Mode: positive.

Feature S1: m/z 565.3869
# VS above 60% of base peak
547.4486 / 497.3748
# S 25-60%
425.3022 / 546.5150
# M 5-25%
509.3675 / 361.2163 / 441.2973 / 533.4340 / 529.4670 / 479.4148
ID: Ion formula probably C36H53O5+. tR 786 s.

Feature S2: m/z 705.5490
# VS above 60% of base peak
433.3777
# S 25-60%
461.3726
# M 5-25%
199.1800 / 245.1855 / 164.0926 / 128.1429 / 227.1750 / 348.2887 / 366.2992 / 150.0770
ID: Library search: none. No formula scored well. Low-mass fragments fit 150.0770 C6H8N5+, 128.1429 C8H18N+. tR 788 s.

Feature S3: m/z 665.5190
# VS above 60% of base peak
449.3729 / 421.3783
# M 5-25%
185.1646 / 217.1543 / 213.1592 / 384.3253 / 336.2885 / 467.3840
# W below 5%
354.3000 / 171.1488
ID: Ion formula probably C37H69N4O6+. tR 789 s.
Annotated peaks: 171.1488 C9H19N2O+ | 185.1646 C10H21N2O+ | 213.1592 C11H21N2O2+ | 217.1543 C10H21N2O3+ | 336.2885 C21H38NO2+ | 354.3000 C21H40NO3+ | 384.3253 C26H42NO+ | 421.3783 C26H49N2O2+ | 449.3729 C27H49N2O3+ | 467.3840 C27H51N2O4+

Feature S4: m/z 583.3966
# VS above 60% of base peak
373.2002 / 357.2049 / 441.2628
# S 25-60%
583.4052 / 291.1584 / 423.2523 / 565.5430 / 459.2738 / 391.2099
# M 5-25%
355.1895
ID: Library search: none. Candidate ion formulas, none certain: C36H55O6+, score 0.53. Assuming C36H55O6+: peaks explained: 459.2738 C27H39O6+, 441.2628 C27H37O5+, 423.2523 C27H35O4+, 391.2099 C22H31O6+, 373.2002 C22H29O5+, 357.2049 C22H29O4+, 355.1895 C22H27O4+, 291.1584 C17H23O4+. tR 790 s.

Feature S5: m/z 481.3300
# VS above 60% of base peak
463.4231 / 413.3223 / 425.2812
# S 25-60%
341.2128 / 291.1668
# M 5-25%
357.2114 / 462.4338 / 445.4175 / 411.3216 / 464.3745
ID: Ion formula probably C31H45O4+. This scan alone may not settle the call. tR 791 s.

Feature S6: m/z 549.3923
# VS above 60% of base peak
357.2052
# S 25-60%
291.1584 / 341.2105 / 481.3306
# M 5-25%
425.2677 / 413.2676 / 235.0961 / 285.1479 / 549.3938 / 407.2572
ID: Ion formula probably C36H53O4+. Likely class: Prenol lipids. tR 792 s.
Annotated peaks: 235.0961 C13H15O4+ | 285.1479 C18H21O3+ | 291.1584 C17H23O4+ | 341.2105 C22H29O3+ | 357.2052 C22H29O4+ | 407.2572 C27H35O3+ | 413.2676 C26H37O4+ | 425.2677 C27H37O4+ | 481.3306 C31H45O4+ | 549.3938 C36H53O4+ precursor

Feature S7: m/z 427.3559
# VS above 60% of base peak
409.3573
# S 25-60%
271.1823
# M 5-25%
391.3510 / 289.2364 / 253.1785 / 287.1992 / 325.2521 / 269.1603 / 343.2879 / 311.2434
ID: Ion formula probably C29H47O2+. Some main peaks are unassigned, so the spectrum may be mixed. tR 794 s.

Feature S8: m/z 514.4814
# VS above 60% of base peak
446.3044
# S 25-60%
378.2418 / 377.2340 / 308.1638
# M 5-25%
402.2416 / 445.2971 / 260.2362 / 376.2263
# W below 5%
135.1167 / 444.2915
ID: Ion formula probably C31H64NO4+. This scan alone may not settle the call. Some main peaks are unassigned, so the spectrum may be mixed. tR 794 s.

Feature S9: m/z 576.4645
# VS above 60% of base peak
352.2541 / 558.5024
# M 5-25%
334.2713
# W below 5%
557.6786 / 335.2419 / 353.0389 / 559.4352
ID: Ion formula probably C32H66NO5S+. tR 796 s.

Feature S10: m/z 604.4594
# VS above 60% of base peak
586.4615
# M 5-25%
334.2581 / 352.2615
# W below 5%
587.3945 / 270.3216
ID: Composition C33H66NO6S+; not identified further. This scan alone may not settle the call. Some main peaks are unassigned, so the spectrum may be mixed. tR 796 s.

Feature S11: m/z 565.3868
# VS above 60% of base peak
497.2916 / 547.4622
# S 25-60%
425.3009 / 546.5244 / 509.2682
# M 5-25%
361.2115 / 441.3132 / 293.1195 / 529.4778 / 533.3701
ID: Composition C36H53O5+; not identified further. This scan alone may not settle the call. Some main peaks are unassigned, so the spectrum may be mixed. tR 797 s.

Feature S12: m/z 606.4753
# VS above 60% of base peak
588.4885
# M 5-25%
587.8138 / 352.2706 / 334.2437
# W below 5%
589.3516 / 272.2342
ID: Composition C33H68NO6S+; not identified further. This scan alone may not settle the call. Some main peaks are unassigned, so the spectrum may be mixed. tR 798 s.

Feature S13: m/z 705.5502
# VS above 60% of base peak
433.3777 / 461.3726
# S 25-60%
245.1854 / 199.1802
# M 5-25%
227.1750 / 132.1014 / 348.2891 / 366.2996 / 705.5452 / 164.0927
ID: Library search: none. Candidate ion formulas, none certain: C40H73N4O6+, score 0.10. Low-mass fragments fit 132.1014 C6H14NO2+. tR 798 s.

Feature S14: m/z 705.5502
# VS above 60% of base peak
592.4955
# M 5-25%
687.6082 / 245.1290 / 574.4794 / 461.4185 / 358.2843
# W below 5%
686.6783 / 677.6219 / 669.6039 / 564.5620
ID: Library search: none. Candidate ion formulas, none certain: C38H78N2O7P+, score 0.23. tR 798 s.

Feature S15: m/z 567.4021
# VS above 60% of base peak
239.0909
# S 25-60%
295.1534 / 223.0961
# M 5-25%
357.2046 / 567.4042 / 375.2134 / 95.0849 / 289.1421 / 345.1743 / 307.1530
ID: Tentatively Furoadhyperforin B, CCC(C)C(=O)C12C(=O)C3=C(OC(C(C)(C)O)C3)C(CC=C(C)C)(CC(CC=C(C)C)C1(C)CCC=C(C)C)C2=O or a related isomer (C36H54O5, [M+H]+). Likely class: Prenol lipids. tR 799 s.
Annotated peaks: 95.0849 C7H11+ | 223.0961 C12H15O4+ | 239.0909 C12H15O5+ | 289.1421 C17H21O4+ | 295.1534 C16H23O5+ | 307.1530 C17H23O5+ | 357.2046 C22H29O4+ | 567.4042 C36H55O5+ precursor

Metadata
Source given for the study: soil microbial community
Mass spectrometer: LTQ Orbitrap Velos Pro
Preparation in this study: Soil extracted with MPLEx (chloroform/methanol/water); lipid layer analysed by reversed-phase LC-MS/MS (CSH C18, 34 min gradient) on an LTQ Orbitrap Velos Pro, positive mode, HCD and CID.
Treatment: rewetting with water to 19% gravimetric water
Material: arid grassland soil
Method: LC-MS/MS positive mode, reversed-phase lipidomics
Time: 30 min after wet-up
Dataset: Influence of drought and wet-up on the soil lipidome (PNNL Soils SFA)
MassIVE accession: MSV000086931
